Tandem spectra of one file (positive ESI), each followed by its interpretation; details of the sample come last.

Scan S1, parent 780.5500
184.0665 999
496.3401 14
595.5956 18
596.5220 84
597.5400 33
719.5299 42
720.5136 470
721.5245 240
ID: Tentative composition C44H79NO8P+. This scan alone may not settle the call. Observed at 17.8 min.

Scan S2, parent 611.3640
443.1770 131 C28H28O3P+
499.2398 999 C32H36O3P+
555.3024 237 C36H44O3P+
611.3656 20 C40H52O3P+ precursor
ID: Tentative composition C40H52O3P+. Likely class: Benzene and substituted derivatives. Confidence 0.66. Observed at 16.6 min.
Candidates for C40H51O3P [M+H]+, with the chance of each: CC(C)(C)c1ccc(OP(Oc2ccc(-c3ccccc3)cc2)Oc2ccc(C(C)(C)C)cc2C(C)(C)C)c(C(C)(C)C)c1 (in silico) (0.10); something else (0.90)

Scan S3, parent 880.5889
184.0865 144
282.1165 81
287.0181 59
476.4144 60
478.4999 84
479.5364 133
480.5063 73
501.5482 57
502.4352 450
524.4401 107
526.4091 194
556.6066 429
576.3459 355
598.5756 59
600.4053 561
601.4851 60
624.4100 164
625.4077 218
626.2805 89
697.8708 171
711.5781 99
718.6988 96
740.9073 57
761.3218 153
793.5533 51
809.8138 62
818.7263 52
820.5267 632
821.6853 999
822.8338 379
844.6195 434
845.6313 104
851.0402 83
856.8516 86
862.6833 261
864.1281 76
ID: Tentative composition C45H87NO13P+. This scan alone may not settle the call. Observed at 17.4 min.

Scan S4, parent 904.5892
278.1907 20
284.9374 32
363.3434 16
456.3253 27
463.3488 18
502.3704 156
526.3859 253 C26H57NO7P+
527.4526 59
545.2759 47
546.1979 17
547.1848 29
564.2887 34
577.5596 30
600.3807 397 C32H57O8P+•
601.3743 55
605.7893 43
622.4363 25
623.4637 75 C33H68O8P+
624.3972 160
625.4538 95
627.6678 27
628.6738 45
650.0468 43
659.5192 21
745.6278 19
761.6190 18
785.5741 80
786.5942 79
803.1232 15
819.4993 14
844.5724 999 C45H83NO11P+
845.6406 337
846.7094 16
885.1177 51
886.3110 72
887.6066 109
ID: Tentative composition C47H87NO13P+. Confidence 0.69. Observed at 17.4 min.

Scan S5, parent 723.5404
146.9819 115 C2H5NaO4P+
500.4827 27
518.4937 23
540.4754 999
664.4684 406 C36H68NNaO6P+
723.5423 38 C39H77N2NaO6P+ precursor
ID: A weak lead: SM 34:2;O2, C39H77N2O6P, [M+Na]+. Confidence 0.55. Observed at 16.7 min.

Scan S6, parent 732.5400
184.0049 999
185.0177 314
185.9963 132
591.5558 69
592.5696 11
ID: Tentative composition C40H77NO8P+. The selected precursor is its M+2 isotope peak. Observed at 17.1 min.

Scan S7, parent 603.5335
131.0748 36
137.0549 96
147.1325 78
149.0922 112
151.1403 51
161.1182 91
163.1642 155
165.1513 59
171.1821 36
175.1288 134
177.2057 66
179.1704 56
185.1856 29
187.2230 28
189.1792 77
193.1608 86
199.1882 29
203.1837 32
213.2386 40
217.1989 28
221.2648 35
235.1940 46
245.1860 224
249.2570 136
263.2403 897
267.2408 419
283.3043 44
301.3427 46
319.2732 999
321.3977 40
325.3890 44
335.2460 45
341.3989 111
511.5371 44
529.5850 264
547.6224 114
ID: Tentative composition C39H71O4+. Some main peaks are unassigned, so the spectrum may be mixed. Observed at 17.4 min.

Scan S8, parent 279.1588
147.0168 16
149.0233 999 C8H5O3+
210.9713 17
220.1148 15
262.1792 32
ID: Ion C16H23O4+, likely [M+H]+ of C16H22O4; structure open. Likely class: Benzene and substituted derivatives. Confidence 0.78. Observed at 17.1 min.
Candidates for C16H22O4 [M+H]+, with the chance of each: Dibutyl phthalate, CCCCOC(=O)c1ccccc1C(=O)OCCCC (0.27); Diisobutyl phthalate, CC(C)COC(=O)c1ccccc1C(=O)OCC(C)C (0.08); Octyl hydrogen phthalate, CCCCCCCCOC(=O)c1ccccc1C(=O)O (0.07); something else (0.58)

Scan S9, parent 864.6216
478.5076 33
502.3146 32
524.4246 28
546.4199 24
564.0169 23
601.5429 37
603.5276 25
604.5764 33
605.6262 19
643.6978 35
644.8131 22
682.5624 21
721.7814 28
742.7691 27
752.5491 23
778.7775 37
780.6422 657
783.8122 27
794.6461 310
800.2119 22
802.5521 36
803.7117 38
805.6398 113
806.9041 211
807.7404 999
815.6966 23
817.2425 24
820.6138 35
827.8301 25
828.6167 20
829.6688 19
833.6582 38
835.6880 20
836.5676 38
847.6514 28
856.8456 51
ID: Tentative composition C46H90NO11S+. This scan alone may not settle the call. Observed at 17.6 min.

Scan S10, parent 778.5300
146.9819 508 C2H5NaO4P+
184.0733 96
463.2223 19
465.2377 14
573.4877 262
595.4697 999
719.4628 576 C39H69NaO8P+
778.5352 340 C42H78NNaO8P+ precursor
ID: Tentative composition C42H78NNaO8P+. Likely class: Glycerophospholipids. Confidence 0.51. Observed at 17.9 min.

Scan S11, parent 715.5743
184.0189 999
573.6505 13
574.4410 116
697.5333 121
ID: Tentative composition C40H80N2O6P+. This scan alone may not settle the call. Observed at 17.6 min.

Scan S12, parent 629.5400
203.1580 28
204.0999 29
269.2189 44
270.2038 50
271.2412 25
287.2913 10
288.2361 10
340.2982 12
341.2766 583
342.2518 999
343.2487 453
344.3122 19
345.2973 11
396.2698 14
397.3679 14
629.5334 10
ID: Tentative composition C41H71O4+. The selected precursor is its M+2 isotope peak. Observed at 17.2 min.

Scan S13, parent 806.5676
184.0441 999
522.4149 10
621.5006 25
622.5270 158
623.4998 60 C34H72O7P+
745.6702 101
746.5453 834 C44H77NO6P+
747.5295 285 C44H76O7P+
ID: A weak lead: PC 38:6, C46H80NO8P, [M+H]+. This scan alone may not settle the call. Confidence 0.69. Observed at 17.9 min.

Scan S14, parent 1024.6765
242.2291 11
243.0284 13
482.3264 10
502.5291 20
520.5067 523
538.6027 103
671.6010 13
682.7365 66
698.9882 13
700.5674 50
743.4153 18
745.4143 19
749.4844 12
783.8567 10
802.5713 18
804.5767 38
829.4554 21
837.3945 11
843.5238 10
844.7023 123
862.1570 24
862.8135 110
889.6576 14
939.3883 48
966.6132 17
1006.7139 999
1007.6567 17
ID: Tentative composition C52H98NO18+. Some main peaks are unassigned, so the spectrum may be mixed. Observed at 17.9 min.

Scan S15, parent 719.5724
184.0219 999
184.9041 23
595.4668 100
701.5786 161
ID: Tentative composition C39H80N2O7P+. This scan alone may not settle the call. Some main peaks are unassigned, so the spectrum may be mixed. Observed at 17.6 min.

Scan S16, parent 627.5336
91.0541 193 C7H7+
93.0698 131 C7H9+
95.0854 315 C7H11+
97.0647 27
97.1011 117 C7H13+
105.0699 174 C8H9+
107.0855 82 C8H11+
109.1012 182 C8H13+
111.1169 53 C8H15+
117.0700 78 C9H9+
119.0857 249 C9H11+
121.1013 90 C9H13+
123.0807 26
123.1170 98 C9H15+
129.0698 33
131.0858 91 C10H11+
133.1014 179 C10H13+
135.1172 42 C10H15+
137.1325 54 C10H17+
143.0858 34
145.1014 67 C11H13+
147.1171 86 C11H15+
157.1014 53 C12H13+
159.1173 29
161.1329 51 C12H17+
171.1170 53 C13H15+
175.1483 45 C13H19+
185.1325 33
201.1642 25
203.1797 211 C15H23+
267.2688 65 C18H35O+
269.2267 62 C20H29+
339.2909 29
341.3055 999 C21H41O3+
395.3164 117 C24H43O4+
627.5360 399 C41H71O4+ precursor
ID: Tentative composition C41H71O4+. Observed at 17.1 min.

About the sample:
Mass spectrometer: LTQ Velos ETD
Run type: pooled QC
Method: LC-MS/MS lipidomics positive mode
Title: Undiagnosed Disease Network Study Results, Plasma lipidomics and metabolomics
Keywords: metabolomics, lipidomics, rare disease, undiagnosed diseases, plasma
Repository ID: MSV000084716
